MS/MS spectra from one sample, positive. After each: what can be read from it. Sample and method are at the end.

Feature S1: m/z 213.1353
70.0654 Th / 100 <C4H8N+> | 112.0869 Th / 77 <C5H10N3+> | 126.0549 Th / 19 <C6H8NO2+> |
213.1362 Th / 14 <precursor> | 87.0441 Th / 13 <C4H7O2+> | 113.0902 Th / 4 |
71.0687 Th / 4 | 113.9637 Th / 3 | 96.0444 Th / 3 |
128.9506 Th / 3
Interpretation: Tentative composition C9H17N4O2+. (p = 0.84). RT = 0.4 min

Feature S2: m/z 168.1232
89.0598 Th / 100 <C4H9O2+> | 84.9598 Th / 56 | 151.0965 Th / 46 <C6H15O4+> |
144.9974 Th / 19 | 141.0545 Th / 15 | 102.9702 Th / 11 |
133.0859 Th / 10 <C6H13O3+> | 70.0654 Th / 10 | 130.9817 Th / 8 |
109.0285 Th / 8 | 105.0334 Th / 7 | 107.0702 Th / 5 <C4H11O3+> |
90.0630 Th / 5 | 152.0998 Th / 4 | 120.9809 Th / 4 |
109.0647 Th / 3 | 123.0804 Th / 3 | 126.0312 Th / 3
Interpretation: Tentatively Triethylene glycol, OCCOCCOCCO (C6H14O4, [M+NH4]+). (p = 0.69). RT = 0.4 min.
Candidates for C6H14O4 [M+NH4]+, with the chance of each: Triethylene glycol, OCCOCCOCCO, p=0.69 | not listed, p=0.31

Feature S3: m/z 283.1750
152.0567 Th / 100 | 89.0597 Th / 56 <C4H9O2+> | 133.0858 Th / 30 <C6H13O3+> |
239.1489 Th / 18 <C10H23O6+> | 73.0286 Th / 8 <C3H5O2+> | 70.0654 Th / 5 |
87.0440 Th / 5 <C4H7O2+> | 177.1119 Th / 5 <C8H17O4+> | 151.0613 Th / 3 |
112.0868 Th / 3 | 283.1730 Th / 3 <precursor>
Interpretation: Ion formula C12H27O7+; adduct and structure open. Likely class: Organooxygen compounds. May be an in-source fragment. (p = 1.00). RT = 0.4 min

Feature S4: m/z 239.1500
89.0598 Th / 100 <C4H9O2+> | 105.0335 Th / 46 <C7H5O+> | 163.0754 Th / 38 |
133.0859 Th / 38 <C6H13O3+> | 195.1228 Th / 22 <C8H19O5+> | 59.0496 Th / 19 <C3H7O+> |
73.0287 Th / 15 <C3H5O2+> | 222.0743 Th / 9 | 87.0441 Th / 9 <C4H7O2+> |
70.0654 Th / 7 | 112.0868 Th / 7 | 149.0596 Th / 5 |
177.1124 Th / 5 <C8H17O4+> | 151.0964 Th / 4 <C6H15O4+> | 193.0018 Th / 4 |
174.9918 Th / 4 | 164.0792 Th / 3 | 107.0704 Th / 3
Interpretation: Likely pentaethylene glycol, OCCOCCOCCOCCOCCO or a close isomer (C10H22O6, [M+H]+). Likely class: Organooxygen compounds. (p = 0.72). RT = 0.4 min.
Candidates for C10H22O6 [M+H]+, with the chance of each: pentaethylene glycol, OCCOCCOCCOCCOCCO, p=0.45 | not listed, p=0.55

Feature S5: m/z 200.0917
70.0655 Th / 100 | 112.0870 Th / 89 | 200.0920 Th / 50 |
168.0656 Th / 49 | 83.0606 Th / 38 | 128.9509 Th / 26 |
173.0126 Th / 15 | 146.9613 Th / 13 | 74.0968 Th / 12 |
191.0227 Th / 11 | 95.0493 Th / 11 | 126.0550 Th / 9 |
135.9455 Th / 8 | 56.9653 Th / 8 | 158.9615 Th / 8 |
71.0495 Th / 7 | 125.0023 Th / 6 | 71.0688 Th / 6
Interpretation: Ion formula C9H14NO4+; adduct and structure open. RT = 0.5 min

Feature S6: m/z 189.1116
95.0492 Th / 100 <C6H7O+> | 153.0911 Th / 61 <C9H13O2+> | 109.0649 Th / 41 <C7H9O+> |
142.1227 Th / 26 | 84.9598 Th / 25 | 171.0633 Th / 23 |
113.0597 Th / 21 <C6H9O2+> | 111.0806 Th / 20 <C7H11O+> | 93.0699 Th / 19 <C7H9+> |
159.0330 Th / 16 | 144.1019 Th / 14 | 85.0287 Th / 14 <C4H5O2+> |
177.0434 Th / 13 | 125.0599 Th / 13 <C7H9O2+> | 84.0445 Th / 13 |
171.1021 Th / 12 <C9H15O3+> | 170.0811 Th / 12 | 83.0494 Th / 11 <C5H7O+>
Interpretation: Likely formula C9H16O4 ([M+H]+, ion C9H17O4+). (p = 0.80). RT = 0.5 min

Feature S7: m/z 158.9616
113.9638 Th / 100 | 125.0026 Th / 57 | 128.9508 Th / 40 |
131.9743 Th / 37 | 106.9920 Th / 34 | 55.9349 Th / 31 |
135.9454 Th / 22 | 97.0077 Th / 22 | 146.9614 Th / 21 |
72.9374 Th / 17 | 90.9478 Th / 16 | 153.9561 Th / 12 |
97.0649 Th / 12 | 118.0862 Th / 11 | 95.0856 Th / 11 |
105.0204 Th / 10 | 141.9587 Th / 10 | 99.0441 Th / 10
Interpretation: Likely inorganic or metal-containing ion. (p = 0.80). RT = 0.5 min

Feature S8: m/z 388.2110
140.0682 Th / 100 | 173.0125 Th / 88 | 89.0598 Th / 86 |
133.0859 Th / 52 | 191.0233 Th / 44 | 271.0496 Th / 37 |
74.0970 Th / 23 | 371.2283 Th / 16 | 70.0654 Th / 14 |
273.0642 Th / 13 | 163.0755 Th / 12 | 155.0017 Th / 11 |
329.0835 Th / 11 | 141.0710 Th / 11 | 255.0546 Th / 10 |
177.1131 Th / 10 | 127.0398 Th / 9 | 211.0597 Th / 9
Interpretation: Tentative composition C22H30NO5+. A better scan would help confirm this. Some main peaks are unassigned, so the spectrum may be mixed. RT = 0.5 min

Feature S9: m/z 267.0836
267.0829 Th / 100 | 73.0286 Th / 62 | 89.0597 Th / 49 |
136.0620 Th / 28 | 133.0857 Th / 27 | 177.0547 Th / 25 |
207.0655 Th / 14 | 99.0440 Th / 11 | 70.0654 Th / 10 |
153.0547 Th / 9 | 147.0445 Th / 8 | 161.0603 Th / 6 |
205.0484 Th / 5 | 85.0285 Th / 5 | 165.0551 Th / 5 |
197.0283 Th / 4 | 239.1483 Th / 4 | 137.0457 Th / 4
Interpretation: Fragments with one fitting formula: 89.0597 C4H9O2+, 85.0285 C4H5O2+, 73.0286 C3H5O2+, 70.0654 C4H8N+. Often a marker: 89.0597 (polyethylene glycol unit), 70.0654 (proline immonium); isomers are possible. RT = 0.5 min

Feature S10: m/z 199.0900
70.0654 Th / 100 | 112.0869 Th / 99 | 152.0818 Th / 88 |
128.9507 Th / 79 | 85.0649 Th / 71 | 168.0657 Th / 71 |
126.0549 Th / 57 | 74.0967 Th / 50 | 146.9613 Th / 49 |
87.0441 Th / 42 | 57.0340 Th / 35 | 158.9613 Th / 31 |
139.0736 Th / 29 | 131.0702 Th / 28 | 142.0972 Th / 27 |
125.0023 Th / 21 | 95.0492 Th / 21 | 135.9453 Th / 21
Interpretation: Fragments with one fitting formula: 74.0967 C4H12N+, 70.0654 C4H8N+, 57.0340 C3H5O+. Often a marker: 70.0654 (proline immonium); isomers are possible. RT = 0.5 min

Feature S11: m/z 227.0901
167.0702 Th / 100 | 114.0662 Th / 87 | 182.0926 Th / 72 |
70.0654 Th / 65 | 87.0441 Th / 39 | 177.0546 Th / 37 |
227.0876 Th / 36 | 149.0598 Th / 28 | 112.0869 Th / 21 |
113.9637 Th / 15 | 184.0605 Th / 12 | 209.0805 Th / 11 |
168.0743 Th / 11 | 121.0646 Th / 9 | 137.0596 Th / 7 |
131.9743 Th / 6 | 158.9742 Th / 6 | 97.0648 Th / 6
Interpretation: Neutral losses: H2O to 209.0805, C2H4O2 to 167.0702. Fragments with one fitting formula: 87.0441 C4H7O2+, 70.0654 C4H8N+. Often a marker: 70.0654 (proline immonium); isomers are possible. RT = 0.5 min

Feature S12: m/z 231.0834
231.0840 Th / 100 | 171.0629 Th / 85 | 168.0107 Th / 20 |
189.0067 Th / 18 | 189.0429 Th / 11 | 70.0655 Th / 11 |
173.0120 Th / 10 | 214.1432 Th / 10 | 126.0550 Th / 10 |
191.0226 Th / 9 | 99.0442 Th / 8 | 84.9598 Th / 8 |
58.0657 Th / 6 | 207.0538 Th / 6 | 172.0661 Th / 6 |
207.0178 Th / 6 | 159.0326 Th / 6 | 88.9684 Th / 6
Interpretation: Neutral losses: C2H4O2 to 171.0629. RT = 0.5 min

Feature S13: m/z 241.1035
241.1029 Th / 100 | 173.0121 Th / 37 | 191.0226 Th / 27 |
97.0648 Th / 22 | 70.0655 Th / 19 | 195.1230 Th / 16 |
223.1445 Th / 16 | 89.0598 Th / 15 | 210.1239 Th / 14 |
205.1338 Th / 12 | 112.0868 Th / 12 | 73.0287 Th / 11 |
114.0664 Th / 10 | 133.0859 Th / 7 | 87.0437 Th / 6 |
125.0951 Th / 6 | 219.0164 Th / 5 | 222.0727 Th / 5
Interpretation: Fragments with one fitting formula: 112.0868 C5H10N3+, 89.0598 C4H9O2+, 87.0437 C4H7O2+, 73.0287 C3H5O2+. Often a marker: 89.0598 (polyethylene glycol unit); isomers are possible. RT = 0.5 min

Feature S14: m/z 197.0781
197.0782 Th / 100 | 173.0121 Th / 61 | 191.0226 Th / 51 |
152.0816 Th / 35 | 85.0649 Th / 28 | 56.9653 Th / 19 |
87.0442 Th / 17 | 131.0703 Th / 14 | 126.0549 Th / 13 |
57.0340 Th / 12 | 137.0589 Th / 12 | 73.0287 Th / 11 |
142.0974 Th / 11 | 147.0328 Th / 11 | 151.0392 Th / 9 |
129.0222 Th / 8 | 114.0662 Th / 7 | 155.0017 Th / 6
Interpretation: Tentative composition C8H14NaO4+. A better scan would help confirm this. RT = 0.5 min

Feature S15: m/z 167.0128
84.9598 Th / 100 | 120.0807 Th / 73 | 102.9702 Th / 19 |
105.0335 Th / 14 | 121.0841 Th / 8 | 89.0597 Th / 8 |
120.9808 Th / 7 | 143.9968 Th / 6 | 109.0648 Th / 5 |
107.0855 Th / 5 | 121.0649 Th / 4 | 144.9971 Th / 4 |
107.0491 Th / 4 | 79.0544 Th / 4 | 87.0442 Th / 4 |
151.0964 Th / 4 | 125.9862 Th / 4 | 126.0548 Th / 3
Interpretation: Likely calcium adduct ion: CaC5H7N2O2+. A better scan would help confirm this. (p = 0.84). RT = 0.5 min

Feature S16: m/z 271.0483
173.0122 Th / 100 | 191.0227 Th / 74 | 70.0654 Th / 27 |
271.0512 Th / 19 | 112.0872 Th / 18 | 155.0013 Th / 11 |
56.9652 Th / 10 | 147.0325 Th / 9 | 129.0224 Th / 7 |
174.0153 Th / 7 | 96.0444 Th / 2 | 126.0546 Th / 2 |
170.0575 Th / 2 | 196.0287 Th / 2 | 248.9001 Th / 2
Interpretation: Likely metal adduct ion. (p = 0.67). RT = 0.5 min

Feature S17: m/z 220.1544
74.0604 Th / 100 <C3H8NO+> | 173.0121 Th / 100 | 87.0441 Th / 82 <C4H7O2+> |
185.0810 Th / 65 | 167.0703 Th / 55 | 191.0227 Th / 52 |
141.0544 Th / 51 | 120.0574 Th / 43 <C8H8O+•> | 139.0753 Th / 30 <C8H11O2+> |
84.9597 Th / 29 | 125.0597 Th / 27 <C7H9O2+> | 56.9652 Th / 25 |
175.0277 Th / 20 | 81.0336 Th / 20 <C5H5O+> | 90.9767 Th / 19 |
99.0440 Th / 19 <C5H7O2+> | 83.0493 Th / 17 <C5H7O+> | 85.0285 Th / 15 <C4H5O2+>
Interpretation: Ion formula C10H22NO4+; adduct and structure open. A better scan would help confirm this. (p = 0.91). RT = 0.5 min

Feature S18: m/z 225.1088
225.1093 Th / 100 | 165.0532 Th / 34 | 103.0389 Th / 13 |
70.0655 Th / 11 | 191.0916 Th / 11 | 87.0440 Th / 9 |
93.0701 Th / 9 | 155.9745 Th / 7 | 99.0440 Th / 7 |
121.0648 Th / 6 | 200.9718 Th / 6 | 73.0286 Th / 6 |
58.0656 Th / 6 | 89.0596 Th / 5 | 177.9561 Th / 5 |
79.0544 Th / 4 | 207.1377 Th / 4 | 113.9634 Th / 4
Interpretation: Fragments with one fitting formula: 103.0389 C4H7O3+, 89.0596 C4H9O2+, 87.0440 C4H7O2+, 73.0286 C3H5O2+, 58.0656 C3H8N+. RT = 0.5 min

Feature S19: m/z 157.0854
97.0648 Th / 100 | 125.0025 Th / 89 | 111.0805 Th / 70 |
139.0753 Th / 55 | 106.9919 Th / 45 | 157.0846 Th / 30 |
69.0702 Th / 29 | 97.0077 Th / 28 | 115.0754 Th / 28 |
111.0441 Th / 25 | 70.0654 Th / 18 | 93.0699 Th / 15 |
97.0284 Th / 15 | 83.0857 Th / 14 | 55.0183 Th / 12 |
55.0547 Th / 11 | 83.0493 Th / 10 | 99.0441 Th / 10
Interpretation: Neutral losses: H2O to 139.0753, C2H2O to 115.0754, CH2O2 to 111.0805, C2H4O2 to 97.0648. Fragments with one fitting formula: 93.0699 C7H9+, 83.0857 C6H11+, 83.0493 C5H7O+, 69.0702 C5H9+, 55.0547 C4H7+, 55.0183 C3H3O+. RT = 0.5 min

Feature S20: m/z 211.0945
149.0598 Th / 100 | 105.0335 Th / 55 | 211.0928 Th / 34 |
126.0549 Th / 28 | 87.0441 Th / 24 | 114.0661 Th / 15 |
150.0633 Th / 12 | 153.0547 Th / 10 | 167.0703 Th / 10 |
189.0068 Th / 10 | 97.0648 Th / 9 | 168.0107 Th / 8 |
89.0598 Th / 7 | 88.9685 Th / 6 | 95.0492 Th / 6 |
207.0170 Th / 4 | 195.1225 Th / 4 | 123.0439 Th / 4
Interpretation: Tentative composition C9H16NaO4+. This ion alone may not settle the call. RT = 0.5 min

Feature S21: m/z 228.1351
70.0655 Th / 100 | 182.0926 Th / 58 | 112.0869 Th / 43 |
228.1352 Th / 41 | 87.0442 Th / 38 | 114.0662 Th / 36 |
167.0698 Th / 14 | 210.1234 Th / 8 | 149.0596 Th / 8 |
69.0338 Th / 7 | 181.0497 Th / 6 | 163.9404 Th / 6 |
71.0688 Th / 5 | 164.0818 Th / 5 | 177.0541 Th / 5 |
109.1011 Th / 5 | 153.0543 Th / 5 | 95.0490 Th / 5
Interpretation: Neutral losses: C2H6O to 182.0926. Tentative formulas, best first: C10H18N3O3+ (score 0.56, explains 81%). The first would be C10H17N3O3 as [M+H]+. If C10H18N3O3+: fragment formulas: 210.1234 C10H16N3O2+, 182.0926 C8H12N3O2+, 167.0698 C9H11O3+, 164.0818 C8H10N3O+, 153.0543 C8H9O3+, 149.0596 C9H9O2+, 114.0662 C4H8N3O+, 112.0869 C5H10N3+, 109.1011 C8H13+, 95.0490 C6H7O+, 87.0442 C4H7O2+, 70.0655 C4H8N+, 69.0338 C4H5O+. RT = 0.5 min

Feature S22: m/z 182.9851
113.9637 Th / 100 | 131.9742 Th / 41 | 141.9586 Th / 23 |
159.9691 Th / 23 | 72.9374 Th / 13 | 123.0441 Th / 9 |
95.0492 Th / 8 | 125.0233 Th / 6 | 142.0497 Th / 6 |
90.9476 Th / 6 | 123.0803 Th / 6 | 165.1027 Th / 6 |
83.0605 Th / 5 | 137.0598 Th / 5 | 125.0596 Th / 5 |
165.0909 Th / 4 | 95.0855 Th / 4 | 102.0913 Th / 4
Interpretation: Likely iron adduct ion: FeC5H7N2O2+. A better scan would help confirm this. (p = 0.92). RT = 0.5 min

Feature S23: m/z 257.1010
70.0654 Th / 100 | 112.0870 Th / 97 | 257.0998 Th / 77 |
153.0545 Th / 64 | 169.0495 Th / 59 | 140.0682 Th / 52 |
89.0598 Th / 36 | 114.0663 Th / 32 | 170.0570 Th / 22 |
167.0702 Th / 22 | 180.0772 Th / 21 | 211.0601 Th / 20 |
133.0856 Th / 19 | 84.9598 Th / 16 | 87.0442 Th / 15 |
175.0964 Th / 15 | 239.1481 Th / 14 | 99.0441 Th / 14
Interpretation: Neutral losses: C2H6O to 211.0601. Fragments with one fitting formula: 89.0598 C4H9O2+, 87.0442 C4H7O2+, 70.0654 C4H8N+. Often a marker: 89.0598 (polyethylene glycol unit), 70.0654 (proline immonium); isomers are possible. RT = 0.5 min

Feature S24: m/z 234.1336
131.0702 Th / 100 <C6H11O3+> | 103.0390 Th / 88 <C4H7O3+> | 215.0892 Th / 63 |
58.0656 Th / 38 | 70.0654 Th / 33 | 104.0704 Th / 28 |
234.1325 Th / 24 <precursor> | 85.0284 Th / 23 <C4H5O2+> | 86.0600 Th / 19 |
87.0442 Th / 16 <C4H7O2+> | 112.0868 Th / 15 | 179.1069 Th / 14 |
99.0441 Th / 13 <C5H7O2+> | 85.0398 Th / 12 | 84.9600 Th / 11 |
192.1230 Th / 11 <C8H18NO4+> | 217.1071 Th / 11 <C10H17O5+> | 175.0962 Th / 11 <C8H15O4+>
Interpretation: Tentative composition C10H20NO5+. (p = 0.87). RT = 0.5 min

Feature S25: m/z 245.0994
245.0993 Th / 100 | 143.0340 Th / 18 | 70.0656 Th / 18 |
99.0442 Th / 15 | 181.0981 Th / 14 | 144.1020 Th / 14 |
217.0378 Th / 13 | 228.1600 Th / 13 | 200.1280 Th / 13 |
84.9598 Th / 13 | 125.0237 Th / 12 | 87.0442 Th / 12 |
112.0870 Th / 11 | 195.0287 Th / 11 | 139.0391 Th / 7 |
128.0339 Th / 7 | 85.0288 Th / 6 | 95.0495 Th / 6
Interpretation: Fragments with one fitting formula: 95.0495 C6H7O+, 87.0442 C4H7O2+, 70.0656 C4H8N+. Often a marker: 70.0656 (proline immonium); isomers are possible. RT = 0.6 min

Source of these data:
Organism: Homo sapiens
Instrument: Q Exactive
Material: oral cavity swab
Method: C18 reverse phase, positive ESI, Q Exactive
Extract: ethanol-water (9:1)
Time: day 0
Accession: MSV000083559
